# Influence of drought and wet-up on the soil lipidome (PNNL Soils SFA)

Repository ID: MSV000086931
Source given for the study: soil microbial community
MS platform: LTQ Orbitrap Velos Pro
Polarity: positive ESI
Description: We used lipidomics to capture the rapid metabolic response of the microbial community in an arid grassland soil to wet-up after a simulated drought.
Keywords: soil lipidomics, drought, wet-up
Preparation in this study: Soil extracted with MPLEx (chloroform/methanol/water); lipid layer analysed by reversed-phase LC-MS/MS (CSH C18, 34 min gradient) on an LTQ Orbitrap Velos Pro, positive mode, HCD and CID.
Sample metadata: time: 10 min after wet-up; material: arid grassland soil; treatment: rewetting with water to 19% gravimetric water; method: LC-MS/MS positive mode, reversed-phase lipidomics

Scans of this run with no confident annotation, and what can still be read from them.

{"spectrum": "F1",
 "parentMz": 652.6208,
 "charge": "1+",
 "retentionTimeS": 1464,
 "data": [[252.2682,173,"C17H34N+"],[264.2679,633,"C18H34N+"],[265.2586,332],[265.2668,340],[282.2785,999,"C18H36NO+"],[283.2818,525],[300.2889,633,"C18H38NO2+"],[301.2924,361],[635.6151,516],[652.6226,496,"C41H82NO4+ (precursor)"]]}
Result: Tentatively the lipid Cer 41:1;O3 (C41H81NO4, [M+H]+). Estimated probability 0.51.

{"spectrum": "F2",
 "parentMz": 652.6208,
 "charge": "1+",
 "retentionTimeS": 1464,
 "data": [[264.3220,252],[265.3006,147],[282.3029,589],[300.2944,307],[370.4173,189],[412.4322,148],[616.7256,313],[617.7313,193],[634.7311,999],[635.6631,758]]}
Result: Ion formula probably C41H82NO4+. Much of the strong signal is not assigned to this ion.

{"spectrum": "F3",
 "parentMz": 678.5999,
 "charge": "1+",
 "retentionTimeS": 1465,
 "data": [[95.0484,331,"C6H7O+"],[167.1425,365,"C11H19O+"],[259.2049,311,"C18H27O+"],[276.2311,999,"C18H30NO+"],[277.2151,441,"C18H29O2+"],[282.2779,177,"C18H36NO+"],[294.2419,576,"C18H32NO2+"],[384.3827,145,"C24H50NO2+"],[642.5743,209],[660.5862,414]]}
Result: C42H80NO5+; most likely C42H79NO5 as [M+H]+. No structure assigned. Estimated probability 0.77.

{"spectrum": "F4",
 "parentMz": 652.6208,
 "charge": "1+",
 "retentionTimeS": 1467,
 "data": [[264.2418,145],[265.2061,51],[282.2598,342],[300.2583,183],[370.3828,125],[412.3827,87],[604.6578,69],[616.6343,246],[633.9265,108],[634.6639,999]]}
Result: Ion formula probably C41H82NO4+. Much of the strong signal is not assigned to this ion.

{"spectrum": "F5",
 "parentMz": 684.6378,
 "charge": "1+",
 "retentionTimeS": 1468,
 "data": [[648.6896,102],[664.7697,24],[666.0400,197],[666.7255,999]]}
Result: Ion formula probably C42H84NO5+. The selected precursor is its M+2 isotope peak.

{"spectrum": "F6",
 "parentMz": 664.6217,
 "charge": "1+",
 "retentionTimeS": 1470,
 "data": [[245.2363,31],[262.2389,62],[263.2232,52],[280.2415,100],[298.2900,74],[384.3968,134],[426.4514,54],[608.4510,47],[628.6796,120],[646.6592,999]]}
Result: Ion formula C42H82NO4+; adduct and structure open. A better scan would help confirm this. Much of the strong signal is not assigned to this ion.

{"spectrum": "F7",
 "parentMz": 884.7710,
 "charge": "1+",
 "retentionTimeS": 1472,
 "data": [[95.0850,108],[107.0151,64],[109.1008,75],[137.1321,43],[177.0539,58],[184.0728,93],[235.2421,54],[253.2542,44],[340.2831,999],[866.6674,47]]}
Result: Small ions: 109.1008 C8H13+, 95.0850 C7H11+. Formula: undetermined. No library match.

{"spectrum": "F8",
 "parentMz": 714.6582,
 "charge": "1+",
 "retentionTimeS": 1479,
 "data": [[95.0849,70,"C7H11+"],[252.2679,152,"C17H34N+"],[264.2677,460,"C18H34N+"],[265.2516,208,"C18H33O+"],[282.2783,999,"C18H36NO+"],[296.2939,88,"C19H38NO+"],[300.2887,371,"C18H38NO2+"],[660.6273,239,"C43H82NO3+ loss of 3 H2O"],[678.6373,481,"C43H84NO4+ loss of 2 H2O"],[696.6484,595,"C43H86NO5+ loss of H2O"]]}
Result: Tentatively the lipid Cer 43:0;O5 (C43H87NO6, [M+H]+). Estimated probability 0.59.

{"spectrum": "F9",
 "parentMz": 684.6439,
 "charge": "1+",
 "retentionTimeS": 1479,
 "data": [[263.2556,86],[264.2686,175,"C18H34N+"],[280.2628,101,"C18H34NO+"],[281.2662,98],[282.2787,443,"C18H36NO+"],[296.2942,174,"C19H38NO+"],[300.2893,190,"C18H38NO2+"],[314.3049,77,"C19H40NO2+"],[648.6252,397,"C42H82NO3+ loss of 2 H2O"],[666.6358,999,"C42H84NO4+ loss of H2O"]]}
Result: Ion formula probably C42H86NO5+. A better scan would help confirm this. Estimated probability 0.63.

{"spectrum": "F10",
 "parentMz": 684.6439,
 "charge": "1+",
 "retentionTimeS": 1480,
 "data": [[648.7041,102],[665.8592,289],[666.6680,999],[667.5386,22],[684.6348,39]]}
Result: Likely inorganic or metal-containing ion. A better scan would help confirm this. Estimated probability 0.77.

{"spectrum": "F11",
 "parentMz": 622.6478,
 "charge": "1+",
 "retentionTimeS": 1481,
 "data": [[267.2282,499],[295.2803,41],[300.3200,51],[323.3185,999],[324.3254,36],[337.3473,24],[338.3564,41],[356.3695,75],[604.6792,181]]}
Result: Ion formula probably C41H84NO2+. A better scan would help confirm this. Estimated probability 0.84.

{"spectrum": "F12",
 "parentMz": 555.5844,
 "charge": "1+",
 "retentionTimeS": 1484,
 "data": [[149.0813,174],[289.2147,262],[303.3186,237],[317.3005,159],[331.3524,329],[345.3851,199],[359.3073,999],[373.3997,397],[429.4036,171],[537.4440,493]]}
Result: Ion formula C40H75+; adduct and structure open. A better scan would help confirm this. Much of the strong signal is not assigned to this ion.

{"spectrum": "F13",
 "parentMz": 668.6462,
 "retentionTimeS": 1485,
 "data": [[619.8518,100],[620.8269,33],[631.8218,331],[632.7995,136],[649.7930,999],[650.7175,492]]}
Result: Likely inorganic or metal-containing ion. Estimated probability 0.80.

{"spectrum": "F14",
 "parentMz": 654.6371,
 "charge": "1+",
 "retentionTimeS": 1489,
 "data": [[109.1011,30],[252.2664,47],[264.2678,406,"C18H34N+"],[265.2512,135,"C18H33O+"],[282.2780,616,"C18H36NO+"],[300.2884,639,"C18H38NO2+"],[318.2985,243,"C18H40NO3+"],[354.3700,158],[618.6154,221,"C41H80NO2+ loss of 2 H2O"],[636.6267,999,"C41H82NO3+ loss of H2O"]]}
Result: Probably Cer 41:0;O3, C41H83NO4, as [M+H]+. Estimated probability 0.77.

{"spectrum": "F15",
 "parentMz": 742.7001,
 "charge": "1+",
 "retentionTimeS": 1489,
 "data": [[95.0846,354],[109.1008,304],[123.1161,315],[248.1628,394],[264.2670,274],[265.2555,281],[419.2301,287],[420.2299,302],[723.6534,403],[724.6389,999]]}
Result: Small ions: 123.1161 C9H15+, 109.1008 C8H13+, 95.0846 C7H11+. Formula: undetermined. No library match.
